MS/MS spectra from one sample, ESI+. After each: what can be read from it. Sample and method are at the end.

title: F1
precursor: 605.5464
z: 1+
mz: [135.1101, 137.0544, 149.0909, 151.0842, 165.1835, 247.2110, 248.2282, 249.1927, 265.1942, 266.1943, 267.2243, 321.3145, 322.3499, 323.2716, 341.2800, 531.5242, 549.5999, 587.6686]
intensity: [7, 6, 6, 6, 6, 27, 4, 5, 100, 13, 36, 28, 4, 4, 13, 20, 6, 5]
Tentative composition C39H73O4+. Retention 77.6 min.
Peak assignments: 265.1942 C20H25+; 321.3145 C22H41O+

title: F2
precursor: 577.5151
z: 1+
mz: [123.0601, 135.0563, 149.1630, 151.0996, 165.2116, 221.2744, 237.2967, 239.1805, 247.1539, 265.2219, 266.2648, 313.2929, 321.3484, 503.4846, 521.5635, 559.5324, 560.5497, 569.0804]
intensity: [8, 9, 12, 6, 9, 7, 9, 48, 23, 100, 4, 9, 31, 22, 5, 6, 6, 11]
Tentative composition C37H69O4+. A better scan would help confirm this. Retention 77.6 min.

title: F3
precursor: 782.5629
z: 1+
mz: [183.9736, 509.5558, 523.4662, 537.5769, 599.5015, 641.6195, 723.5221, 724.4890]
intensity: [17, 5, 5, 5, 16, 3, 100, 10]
Tentative composition C44H81NO8P+. A better scan would help confirm this. Retention 77.7 min.

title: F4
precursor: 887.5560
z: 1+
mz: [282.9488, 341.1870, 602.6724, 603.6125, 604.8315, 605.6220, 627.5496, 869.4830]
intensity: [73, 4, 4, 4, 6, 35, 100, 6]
Ion formula C45H85NaO13P+; adduct and structure open. A better scan would help confirm this. Retention 77.8 min.

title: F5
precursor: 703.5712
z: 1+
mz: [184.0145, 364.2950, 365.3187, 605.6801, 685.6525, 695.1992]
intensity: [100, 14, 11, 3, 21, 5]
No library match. Ranked ion formulas (unconfirmed): C39H80N2O6P+, score 0.12. Retention 77.9 min.

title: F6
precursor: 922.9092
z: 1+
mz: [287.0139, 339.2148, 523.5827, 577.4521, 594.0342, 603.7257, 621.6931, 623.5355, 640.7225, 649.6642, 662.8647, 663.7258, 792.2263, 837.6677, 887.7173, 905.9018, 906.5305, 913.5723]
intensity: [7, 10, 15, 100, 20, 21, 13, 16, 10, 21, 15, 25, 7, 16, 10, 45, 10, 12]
Tentative composition C59H120NO5+. A better scan would help confirm this. Some main peaks are unassigned, so the spectrum may be mixed. Retention 78.0 min.

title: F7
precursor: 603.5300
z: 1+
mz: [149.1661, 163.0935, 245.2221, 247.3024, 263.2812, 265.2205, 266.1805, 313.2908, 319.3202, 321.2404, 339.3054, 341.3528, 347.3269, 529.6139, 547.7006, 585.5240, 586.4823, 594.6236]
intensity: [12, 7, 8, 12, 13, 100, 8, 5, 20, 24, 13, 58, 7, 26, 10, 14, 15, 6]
Tentative composition C39H71O4+. Retention 78.3 min.

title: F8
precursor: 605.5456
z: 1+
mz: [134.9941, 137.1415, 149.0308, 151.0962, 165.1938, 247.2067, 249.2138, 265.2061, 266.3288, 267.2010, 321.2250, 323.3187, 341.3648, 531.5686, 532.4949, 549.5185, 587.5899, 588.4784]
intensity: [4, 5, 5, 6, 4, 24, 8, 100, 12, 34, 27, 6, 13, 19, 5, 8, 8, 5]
Ion formula C39H73O4+; adduct and structure open. A better scan would help confirm this. Retention 78.7 min.

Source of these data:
Organism: Homo sapiens
MS platform: LTQ Orbitrap Velos
Preparation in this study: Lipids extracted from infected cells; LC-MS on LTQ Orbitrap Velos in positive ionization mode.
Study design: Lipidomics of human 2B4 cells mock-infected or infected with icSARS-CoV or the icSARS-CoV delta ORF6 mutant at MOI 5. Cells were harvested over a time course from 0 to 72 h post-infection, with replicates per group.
Treatment: icSARS-CoV delta ORF6 mutant infection
Method: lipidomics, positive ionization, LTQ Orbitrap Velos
Time: 0 h post-infection
Dose: MOI 5
Material: cells
Strain: 2B4
Study: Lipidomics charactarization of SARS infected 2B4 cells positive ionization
Tags: proteomics
Accession: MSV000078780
